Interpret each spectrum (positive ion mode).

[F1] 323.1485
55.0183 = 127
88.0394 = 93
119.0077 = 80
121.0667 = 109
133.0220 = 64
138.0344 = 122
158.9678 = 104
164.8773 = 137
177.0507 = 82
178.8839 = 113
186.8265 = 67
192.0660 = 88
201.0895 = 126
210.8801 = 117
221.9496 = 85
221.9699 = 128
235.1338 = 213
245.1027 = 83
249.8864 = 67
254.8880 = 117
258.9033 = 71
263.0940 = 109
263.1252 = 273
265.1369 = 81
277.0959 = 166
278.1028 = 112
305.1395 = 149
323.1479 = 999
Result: Best ion formula, uncertain: C15H24NaO6+. The call may need more than this one scan. Retention time: 9.3 min.

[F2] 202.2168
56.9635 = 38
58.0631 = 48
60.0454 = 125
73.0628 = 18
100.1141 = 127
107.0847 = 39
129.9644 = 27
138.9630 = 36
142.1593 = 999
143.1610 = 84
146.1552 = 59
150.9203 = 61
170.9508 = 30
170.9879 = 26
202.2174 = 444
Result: Best ion formula, uncertain: C12H28NO+. The call may need more than this one scan. Confidence 0.81. Retention time: 9.3 min.
Fragment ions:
- 60.0454: C2H6NO+
- 142.1593: C9H20N+ (loss of C3H8O)
- 202.2174: C12H28NO+ precursor

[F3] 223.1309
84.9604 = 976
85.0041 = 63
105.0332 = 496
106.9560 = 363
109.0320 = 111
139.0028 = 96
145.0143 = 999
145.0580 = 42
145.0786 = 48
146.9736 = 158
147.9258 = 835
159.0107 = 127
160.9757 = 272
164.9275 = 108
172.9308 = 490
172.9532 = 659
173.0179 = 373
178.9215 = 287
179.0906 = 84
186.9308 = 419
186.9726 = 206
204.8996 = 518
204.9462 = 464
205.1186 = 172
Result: Mass differences fit H2O to 205.1186. No confident formula. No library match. Retention time: 9.4 min.

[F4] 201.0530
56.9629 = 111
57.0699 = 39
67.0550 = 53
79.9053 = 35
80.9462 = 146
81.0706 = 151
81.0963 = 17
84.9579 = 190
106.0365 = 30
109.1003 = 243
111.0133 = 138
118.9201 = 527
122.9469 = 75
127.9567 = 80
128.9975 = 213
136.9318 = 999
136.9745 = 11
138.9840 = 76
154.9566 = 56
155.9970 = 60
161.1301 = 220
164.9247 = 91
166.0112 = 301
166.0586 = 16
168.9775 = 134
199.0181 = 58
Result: No confident formula. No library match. Retention time: 9.5 min.

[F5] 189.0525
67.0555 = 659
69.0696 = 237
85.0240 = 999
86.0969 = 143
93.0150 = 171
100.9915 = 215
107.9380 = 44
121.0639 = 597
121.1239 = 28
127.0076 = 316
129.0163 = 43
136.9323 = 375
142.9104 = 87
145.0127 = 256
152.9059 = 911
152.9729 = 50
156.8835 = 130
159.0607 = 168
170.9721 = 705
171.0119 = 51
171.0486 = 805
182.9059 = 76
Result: No confident formula. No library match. Retention time: 9.5 min.

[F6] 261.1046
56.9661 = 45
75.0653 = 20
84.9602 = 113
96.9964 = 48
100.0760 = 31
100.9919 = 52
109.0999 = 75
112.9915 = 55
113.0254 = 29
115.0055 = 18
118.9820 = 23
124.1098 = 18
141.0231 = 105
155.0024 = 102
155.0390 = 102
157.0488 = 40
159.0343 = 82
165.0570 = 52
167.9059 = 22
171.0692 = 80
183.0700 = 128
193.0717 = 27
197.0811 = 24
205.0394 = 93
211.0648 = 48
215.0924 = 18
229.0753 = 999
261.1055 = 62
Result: Probably not a sample metabolite as such: calcium adduct ion, CaC10H21O5+. Confidence 0.77. Retention time: 9.5 min.

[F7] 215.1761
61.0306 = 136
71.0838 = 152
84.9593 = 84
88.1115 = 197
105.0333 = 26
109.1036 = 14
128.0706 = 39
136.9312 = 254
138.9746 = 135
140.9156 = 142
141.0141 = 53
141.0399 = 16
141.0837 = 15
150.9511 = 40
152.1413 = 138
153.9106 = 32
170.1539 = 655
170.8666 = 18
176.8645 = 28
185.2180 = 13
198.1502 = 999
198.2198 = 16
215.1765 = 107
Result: Likely formula C11H22N2O2 ([M+H]+, ion C11H23N2O2+). This scan alone may not settle the call. Confidence 0.75. Retention time: 9.5 min.
Fragment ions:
- 88.1115: C5H14N+
- 170.1539: C10H20NO+ (loss of CH3NO)
- 198.1502: C11H20NO2+ (loss of NH3)
- 215.1765: C11H23N2O2+ precursor

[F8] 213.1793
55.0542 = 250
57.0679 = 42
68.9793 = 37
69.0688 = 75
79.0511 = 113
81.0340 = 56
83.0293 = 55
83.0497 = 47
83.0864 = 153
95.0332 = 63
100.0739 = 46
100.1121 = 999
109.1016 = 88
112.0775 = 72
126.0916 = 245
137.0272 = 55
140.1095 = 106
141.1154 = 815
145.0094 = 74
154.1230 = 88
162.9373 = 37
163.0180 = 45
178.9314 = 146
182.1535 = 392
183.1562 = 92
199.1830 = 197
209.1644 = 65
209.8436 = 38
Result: No confident formula. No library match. Retention time: 9.6 min.

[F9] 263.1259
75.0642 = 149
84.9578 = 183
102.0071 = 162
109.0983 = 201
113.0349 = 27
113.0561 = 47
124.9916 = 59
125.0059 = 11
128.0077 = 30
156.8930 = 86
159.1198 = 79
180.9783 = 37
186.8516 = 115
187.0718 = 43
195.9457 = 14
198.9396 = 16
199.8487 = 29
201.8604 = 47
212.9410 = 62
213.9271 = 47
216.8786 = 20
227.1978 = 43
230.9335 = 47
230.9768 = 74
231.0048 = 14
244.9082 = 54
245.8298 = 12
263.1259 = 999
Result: Best ion formula, uncertain: C13H20NaO4+. Retention time: 9.8 min.

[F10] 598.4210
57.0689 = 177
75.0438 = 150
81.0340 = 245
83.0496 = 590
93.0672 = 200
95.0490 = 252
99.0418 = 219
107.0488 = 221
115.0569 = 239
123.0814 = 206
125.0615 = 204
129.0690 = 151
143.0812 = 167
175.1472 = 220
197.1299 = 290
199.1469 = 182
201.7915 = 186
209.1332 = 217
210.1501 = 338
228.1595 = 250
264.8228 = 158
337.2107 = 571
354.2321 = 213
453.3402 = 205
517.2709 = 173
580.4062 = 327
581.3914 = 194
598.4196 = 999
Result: Mass differences fit NH3 to 581.3914, H2O to 580.4062. No confident formula. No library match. Retention time: 10.0 min.

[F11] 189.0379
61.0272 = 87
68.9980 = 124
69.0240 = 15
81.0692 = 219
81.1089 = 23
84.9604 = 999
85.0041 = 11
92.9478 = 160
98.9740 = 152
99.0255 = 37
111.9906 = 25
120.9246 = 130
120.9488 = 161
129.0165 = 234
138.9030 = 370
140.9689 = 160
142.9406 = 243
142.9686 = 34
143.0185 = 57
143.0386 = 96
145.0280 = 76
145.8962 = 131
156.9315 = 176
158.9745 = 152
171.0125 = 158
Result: Mass differences fit C2H4O2 to 129.0165. No confident formula. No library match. Retention time: 10.0 min.

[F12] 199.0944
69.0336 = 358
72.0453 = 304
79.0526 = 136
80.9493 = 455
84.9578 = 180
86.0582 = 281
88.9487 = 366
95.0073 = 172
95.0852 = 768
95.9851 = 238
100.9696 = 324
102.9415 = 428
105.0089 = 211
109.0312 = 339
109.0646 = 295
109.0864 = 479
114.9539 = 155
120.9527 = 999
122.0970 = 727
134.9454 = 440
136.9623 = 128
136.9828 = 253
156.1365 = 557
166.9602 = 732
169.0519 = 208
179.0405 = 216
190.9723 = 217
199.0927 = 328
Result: No confident formula. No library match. Retention time: 10.0 min.

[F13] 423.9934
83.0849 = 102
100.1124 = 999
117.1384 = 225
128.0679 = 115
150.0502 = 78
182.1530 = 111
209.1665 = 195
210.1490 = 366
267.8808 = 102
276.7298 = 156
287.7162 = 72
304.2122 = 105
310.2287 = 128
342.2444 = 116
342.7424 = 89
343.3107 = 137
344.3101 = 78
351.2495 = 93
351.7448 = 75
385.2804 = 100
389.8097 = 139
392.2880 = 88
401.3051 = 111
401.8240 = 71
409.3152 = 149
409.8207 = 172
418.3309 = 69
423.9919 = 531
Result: No confident formula. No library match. Retention time: 10.0 min.

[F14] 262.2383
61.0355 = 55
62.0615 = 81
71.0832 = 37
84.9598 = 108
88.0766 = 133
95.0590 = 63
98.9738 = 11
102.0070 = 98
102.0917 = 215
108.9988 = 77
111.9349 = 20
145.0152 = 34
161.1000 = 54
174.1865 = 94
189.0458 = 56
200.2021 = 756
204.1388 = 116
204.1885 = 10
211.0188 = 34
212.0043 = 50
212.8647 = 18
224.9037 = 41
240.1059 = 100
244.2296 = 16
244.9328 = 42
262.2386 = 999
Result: Likely formula C14H31NO3 ([M+H]+, ion C14H32NO3+). Confidence 0.82. Retention time: 10.1 min.
Fragment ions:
- 88.0766: C4H10NO+
- 102.0917: C5H12NO+
- 174.1865: C10H24NO+ (loss of C4H8O2)
- 200.2021: C12H26NO+ (loss of C2H6O2)
- 262.2386: C14H32NO3+ precursor

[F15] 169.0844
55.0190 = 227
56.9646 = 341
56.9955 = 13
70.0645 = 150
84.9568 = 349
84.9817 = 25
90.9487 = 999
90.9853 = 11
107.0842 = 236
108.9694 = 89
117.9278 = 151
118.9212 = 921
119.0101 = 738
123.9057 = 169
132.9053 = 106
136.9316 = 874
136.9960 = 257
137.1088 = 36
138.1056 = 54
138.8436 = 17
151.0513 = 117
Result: No confident formula. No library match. Retention time: 10.2 min.

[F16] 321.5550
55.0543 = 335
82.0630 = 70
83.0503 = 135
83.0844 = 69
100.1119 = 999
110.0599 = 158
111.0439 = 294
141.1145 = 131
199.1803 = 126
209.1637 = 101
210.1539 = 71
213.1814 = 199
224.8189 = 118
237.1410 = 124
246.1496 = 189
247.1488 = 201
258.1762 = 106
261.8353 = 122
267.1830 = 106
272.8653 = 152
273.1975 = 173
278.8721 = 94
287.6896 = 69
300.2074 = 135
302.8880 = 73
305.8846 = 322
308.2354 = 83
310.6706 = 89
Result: No confident formula. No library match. Retention time: 10.4 min.

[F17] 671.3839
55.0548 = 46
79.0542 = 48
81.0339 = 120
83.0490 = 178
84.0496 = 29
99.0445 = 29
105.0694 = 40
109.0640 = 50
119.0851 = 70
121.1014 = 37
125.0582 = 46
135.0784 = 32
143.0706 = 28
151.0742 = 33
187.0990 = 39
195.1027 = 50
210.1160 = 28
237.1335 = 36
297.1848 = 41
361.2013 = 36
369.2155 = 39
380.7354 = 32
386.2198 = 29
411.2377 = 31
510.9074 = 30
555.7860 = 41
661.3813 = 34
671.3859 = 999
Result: No confident formula. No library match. Retention time: 10.4 min.

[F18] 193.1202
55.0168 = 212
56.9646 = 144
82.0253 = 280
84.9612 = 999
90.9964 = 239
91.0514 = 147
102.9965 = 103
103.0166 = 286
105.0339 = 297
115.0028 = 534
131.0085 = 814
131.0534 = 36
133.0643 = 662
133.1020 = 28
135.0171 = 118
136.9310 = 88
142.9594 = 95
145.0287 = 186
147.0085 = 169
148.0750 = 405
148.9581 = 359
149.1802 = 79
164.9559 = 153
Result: No confident formula. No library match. Retention time: 10.5 min.

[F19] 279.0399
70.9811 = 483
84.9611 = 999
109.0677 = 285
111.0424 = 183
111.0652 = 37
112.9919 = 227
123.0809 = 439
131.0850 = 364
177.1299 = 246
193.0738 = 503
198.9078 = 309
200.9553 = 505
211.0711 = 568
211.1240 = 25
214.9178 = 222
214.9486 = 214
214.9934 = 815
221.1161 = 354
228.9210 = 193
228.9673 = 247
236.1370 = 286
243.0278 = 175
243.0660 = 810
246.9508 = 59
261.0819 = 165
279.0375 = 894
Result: No confident formula. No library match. Retention time: 10.6 min.

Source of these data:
Sample origin: Mus musculus
Instrument: 6545 Q-TOF LC/MS
Sample metadata: material: bronchoalveolar lavage fluid; health: ARDS (acute respiratory distress syndrome); treatment: sham; latitude and longitude as deposited: 40.00 N, 83.02 W; extract: chloroform-methanol-water (1:3:1)
Study: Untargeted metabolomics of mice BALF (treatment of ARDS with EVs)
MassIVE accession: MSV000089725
